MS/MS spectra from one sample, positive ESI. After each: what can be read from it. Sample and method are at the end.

dict(spectrum=1, prec_mz=341.1575, MZ=[115.0747, 137.0576, 152.1581, 155.0681, 183.0643, 196.0704, 209.0836, 223.0996, 267.1187, 339.1411], rel=[25, 44, 25, 31, 28, 26, 39, 28, 38, 100], annotation=["C6H11O2+", "C6H10NaO2+", "", "C6H12NaO3+ (C10H10N4 lost)", "C8H8N4Na+ (C8H14O3 lost)", "C6H11N3NaO3+ (C10H11N lost)", "C14H11NO+•", "", "", ""])
Call: Best ion formula, uncertain: C16H22N4NaO3+. This ion alone may not settle the call. Confidence 0.50. Retention 8.9 min.

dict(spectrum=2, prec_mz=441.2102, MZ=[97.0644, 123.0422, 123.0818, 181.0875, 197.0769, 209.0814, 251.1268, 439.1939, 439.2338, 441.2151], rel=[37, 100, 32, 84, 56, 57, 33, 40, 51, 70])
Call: Formula: undetermined. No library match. Retention 8.7 min.

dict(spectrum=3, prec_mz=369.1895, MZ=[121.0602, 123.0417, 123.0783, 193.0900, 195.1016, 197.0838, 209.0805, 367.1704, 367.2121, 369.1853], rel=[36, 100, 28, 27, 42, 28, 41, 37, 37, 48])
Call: Best ion formula, uncertain: C19H29O7+. The call may need more than this one scan. Much of the strong signal is not assigned to this ion. Retention 9.0 min.

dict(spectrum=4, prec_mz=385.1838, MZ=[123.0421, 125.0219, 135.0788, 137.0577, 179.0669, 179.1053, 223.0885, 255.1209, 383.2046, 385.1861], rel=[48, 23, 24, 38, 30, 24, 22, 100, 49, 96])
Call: Best ion formula, uncertain: C19H29O8+. A better scan would help confirm this. Much of the strong signal is not assigned to this ion. Retention 9.1 min.

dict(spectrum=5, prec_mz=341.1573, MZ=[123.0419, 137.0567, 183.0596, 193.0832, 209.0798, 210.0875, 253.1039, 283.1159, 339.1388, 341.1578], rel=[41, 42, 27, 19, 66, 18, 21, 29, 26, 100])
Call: Best ion formula, uncertain: C15H26NaO7+. The call may need more than this one scan. Retention 8.7 min.

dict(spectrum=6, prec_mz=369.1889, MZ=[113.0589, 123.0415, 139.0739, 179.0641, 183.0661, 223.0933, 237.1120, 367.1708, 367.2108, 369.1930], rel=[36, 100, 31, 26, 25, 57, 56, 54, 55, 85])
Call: Best ion formula, uncertain: C19H29O7+. The call may need more than this one scan. Much of the strong signal is not assigned to this ion. Retention 8.9 min.

dict(spectrum=7, prec_mz=169.0862, MZ=[82.0713, 109.0595, 110.0691, 111.0442, 112.0369, 123.0810, 125.0925, 127.0746, 151.0764, 169.0858], rel=[17, 32, 17, 24, 14, 72, 19, 19, 18, 100], annotation=["", "", "", "C6H7O2+ (C3H6O lost)", "", "C8H11O+ (CH2O2 lost)", "", "C7H11O2+ (C2H2O lost)", "C9H11O2+ (H2O lost)", "C9H13O3+ (precursor)"])
Call: Ion C9H13O3+, likely [M+H]+ of C9H12O3; structure open. Confidence 0.72. Retention 9.1 min.
Ranked candidates for C9H12O3 [M+H]+: 3-methyl-2-(3-oxobutyl)-2H-furan-5-one, CC(=O)CCC1OC(=O)C=C1C 0.14; 3,4-dimethyl-3-prop-1-enyloxolane-2,5-dione, CC=CC1(C)C(=O)OC(=O)C1C 0.05; Salinilactone E, CC(C)C(=O)C12CC1COC2=O 0.05; something else 0.76

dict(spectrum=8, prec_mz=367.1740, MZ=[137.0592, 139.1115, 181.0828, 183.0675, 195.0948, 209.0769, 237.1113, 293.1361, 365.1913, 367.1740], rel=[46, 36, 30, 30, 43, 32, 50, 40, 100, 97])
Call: Best ion formula, uncertain: C19H27O7+. This ion alone may not settle the call. Much of the strong signal is not assigned to this ion. Retention 9.1 min.

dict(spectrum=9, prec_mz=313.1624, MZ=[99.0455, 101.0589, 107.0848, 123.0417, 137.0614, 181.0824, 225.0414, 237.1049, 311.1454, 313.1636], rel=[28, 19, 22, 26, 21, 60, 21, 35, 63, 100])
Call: Formula: undetermined. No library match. Retention 9.0 min.

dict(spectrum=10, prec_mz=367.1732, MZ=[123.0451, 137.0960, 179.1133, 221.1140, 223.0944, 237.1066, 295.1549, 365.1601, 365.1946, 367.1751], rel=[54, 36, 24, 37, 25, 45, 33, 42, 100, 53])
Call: Neutral losses: C6H10O4 to 221.1140. By mass alone: 123.0451 C7H7O2+. Formula: undetermined. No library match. Retention 9.0 min.

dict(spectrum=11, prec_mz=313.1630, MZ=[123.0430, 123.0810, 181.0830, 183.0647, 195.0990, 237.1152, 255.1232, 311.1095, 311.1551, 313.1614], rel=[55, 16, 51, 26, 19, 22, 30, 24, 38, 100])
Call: By mass alone: 123.0810 C8H11O+. Formula: undetermined. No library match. Retention 9.0 min.

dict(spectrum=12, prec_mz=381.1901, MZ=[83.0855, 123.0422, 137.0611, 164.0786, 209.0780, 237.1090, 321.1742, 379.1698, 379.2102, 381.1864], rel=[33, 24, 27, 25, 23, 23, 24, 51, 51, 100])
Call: By mass alone: 83.0855 C6H11+. Formula: undetermined. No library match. Retention 9.1 min.

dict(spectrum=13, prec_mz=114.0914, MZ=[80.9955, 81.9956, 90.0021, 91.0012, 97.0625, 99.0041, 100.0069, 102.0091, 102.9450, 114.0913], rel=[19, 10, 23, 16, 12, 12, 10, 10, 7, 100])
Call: Best ion formula, uncertain: C6H12NO+. Retention 8.8 min.

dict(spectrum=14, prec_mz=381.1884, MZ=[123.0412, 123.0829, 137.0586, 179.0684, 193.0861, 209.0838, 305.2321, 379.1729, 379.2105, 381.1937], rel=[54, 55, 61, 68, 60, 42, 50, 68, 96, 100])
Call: Formula: undetermined. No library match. Retention 9.0 min.

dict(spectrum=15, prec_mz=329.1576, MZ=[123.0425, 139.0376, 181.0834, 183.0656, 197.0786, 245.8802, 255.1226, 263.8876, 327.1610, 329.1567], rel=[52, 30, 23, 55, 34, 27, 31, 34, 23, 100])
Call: Best ion formula, uncertain: C14H26NaO7+. This ion alone may not settle the call. Retention 8.6 min.

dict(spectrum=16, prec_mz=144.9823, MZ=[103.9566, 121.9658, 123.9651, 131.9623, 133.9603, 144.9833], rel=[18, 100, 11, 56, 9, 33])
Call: Reads as inorganic or metal-containing ion. Confidence 0.80. Retention 8.9 min.

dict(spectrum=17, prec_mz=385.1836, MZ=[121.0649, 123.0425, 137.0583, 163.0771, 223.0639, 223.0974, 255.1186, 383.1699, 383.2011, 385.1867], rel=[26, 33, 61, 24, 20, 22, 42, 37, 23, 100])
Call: Formula: undetermined. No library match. Retention 9.1 min.

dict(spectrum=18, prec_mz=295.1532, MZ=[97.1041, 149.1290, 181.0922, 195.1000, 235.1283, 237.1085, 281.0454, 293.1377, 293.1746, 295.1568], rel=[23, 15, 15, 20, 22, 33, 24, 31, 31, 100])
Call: Formula: undetermined. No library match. Retention 8.9 min.

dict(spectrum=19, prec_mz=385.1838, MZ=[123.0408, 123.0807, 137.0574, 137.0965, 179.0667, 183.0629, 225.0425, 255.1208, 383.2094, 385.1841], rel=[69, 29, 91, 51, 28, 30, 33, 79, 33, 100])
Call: Best ion formula, uncertain: C19H29O8+. A better scan would help confirm this. Much of the strong signal is not assigned to this ion. Retention 9.0 min.

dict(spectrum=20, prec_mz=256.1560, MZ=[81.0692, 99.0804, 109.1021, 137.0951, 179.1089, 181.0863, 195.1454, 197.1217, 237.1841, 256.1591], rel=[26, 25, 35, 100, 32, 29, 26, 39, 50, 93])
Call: By mass alone: 109.1021 C8H13+. Formula: undetermined. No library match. Retention 9.0 min.

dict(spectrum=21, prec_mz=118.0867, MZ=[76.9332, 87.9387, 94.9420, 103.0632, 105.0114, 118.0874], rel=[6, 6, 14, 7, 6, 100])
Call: Best ion formula, uncertain: C5H12NO2+. Retention 8.7 min.

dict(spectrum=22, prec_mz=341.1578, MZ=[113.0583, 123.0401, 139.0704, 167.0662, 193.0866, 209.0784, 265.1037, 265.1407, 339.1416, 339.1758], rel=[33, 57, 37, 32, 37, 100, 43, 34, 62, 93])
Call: Formula: undetermined. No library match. Retention 8.7 min.

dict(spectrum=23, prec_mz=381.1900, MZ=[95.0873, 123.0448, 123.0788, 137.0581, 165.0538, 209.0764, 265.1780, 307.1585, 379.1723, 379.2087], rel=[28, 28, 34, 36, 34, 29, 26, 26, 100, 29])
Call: By mass alone: 123.0448 C7H7O2+. Formula: undetermined. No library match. Retention 9.1 min.

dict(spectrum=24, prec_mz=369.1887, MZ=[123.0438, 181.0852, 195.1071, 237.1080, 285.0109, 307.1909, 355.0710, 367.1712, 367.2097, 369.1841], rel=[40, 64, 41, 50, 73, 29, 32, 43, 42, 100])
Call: Formula: undetermined. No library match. Retention 8.9 min.

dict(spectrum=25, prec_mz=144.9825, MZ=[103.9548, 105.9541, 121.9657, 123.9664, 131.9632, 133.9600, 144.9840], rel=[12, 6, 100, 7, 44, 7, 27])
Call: Reads as inorganic or metal-containing ion. Confidence 0.80. Retention 8.9 min.

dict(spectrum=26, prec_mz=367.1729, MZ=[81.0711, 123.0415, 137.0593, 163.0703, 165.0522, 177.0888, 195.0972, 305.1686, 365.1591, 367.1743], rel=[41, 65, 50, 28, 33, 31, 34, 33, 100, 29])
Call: Best ion formula, uncertain: C17H28NaO7+. The call may need more than this one scan. Retention 8.7 min.

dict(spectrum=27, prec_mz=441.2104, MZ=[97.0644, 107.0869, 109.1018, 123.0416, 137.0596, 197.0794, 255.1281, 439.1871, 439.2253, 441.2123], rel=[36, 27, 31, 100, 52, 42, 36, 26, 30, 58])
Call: Best ion formula, uncertain: C20H34NaO9+. The call may need more than this one scan. Retention 9.1 min.

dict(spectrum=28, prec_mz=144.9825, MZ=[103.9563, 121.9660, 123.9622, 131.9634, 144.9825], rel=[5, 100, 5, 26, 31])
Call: Reads as inorganic or metal-containing ion. Confidence 0.80. Retention 8.9 min.

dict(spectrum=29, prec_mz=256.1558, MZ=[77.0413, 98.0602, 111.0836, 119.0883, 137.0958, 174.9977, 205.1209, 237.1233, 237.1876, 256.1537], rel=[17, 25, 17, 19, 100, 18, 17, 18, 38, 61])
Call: Best ion formula, uncertain: C13H22NO4+. A better scan would help confirm this. Retention 9.0 min.

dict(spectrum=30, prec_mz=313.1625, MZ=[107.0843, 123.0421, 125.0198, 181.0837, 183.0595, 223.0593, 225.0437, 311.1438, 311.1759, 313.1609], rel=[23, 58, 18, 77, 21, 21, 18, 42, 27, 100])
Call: Best ion formula, uncertain: C14H26NaO6+. The call may need more than this one scan. Retention 8.7 min.

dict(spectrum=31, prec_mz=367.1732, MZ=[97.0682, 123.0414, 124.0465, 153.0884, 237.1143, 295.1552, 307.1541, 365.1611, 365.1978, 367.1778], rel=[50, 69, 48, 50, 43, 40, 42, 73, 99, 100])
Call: Formula: undetermined. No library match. Retention 8.7 min.

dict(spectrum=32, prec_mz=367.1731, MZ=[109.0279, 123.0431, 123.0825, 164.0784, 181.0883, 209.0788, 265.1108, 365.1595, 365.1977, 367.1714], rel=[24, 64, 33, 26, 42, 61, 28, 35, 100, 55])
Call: Best ion formula, uncertain: C19H23N6S+. A better scan would help confirm this. Much of the strong signal is not assigned to this ion. Retention 8.9 min.

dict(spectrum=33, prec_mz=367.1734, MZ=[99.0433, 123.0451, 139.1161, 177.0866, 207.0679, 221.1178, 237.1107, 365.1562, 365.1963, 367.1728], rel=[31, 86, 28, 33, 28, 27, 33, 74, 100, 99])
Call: Best ion formula, uncertain: C17H28NaO7+. The call may need more than this one scan. Retention 8.8 min.

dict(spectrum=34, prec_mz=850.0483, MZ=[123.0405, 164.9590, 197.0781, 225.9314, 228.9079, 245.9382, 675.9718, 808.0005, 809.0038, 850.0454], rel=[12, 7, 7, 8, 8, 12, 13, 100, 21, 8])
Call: Neutral losses: C3H6 to 808.0005. Formula: undetermined. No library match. Retention 9.0 min.

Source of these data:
Organism: Eggerthella lenta
Instrument: maXis
Preparation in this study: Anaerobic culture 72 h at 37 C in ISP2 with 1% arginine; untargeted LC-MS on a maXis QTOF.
Setting: anaerobic, 37 C
Time: 72 h
Method: maXis
Strain: DSM15644
Medium: ISP2 with 1% arginine
Study: UCSF E lenta cultures of 30 isolates
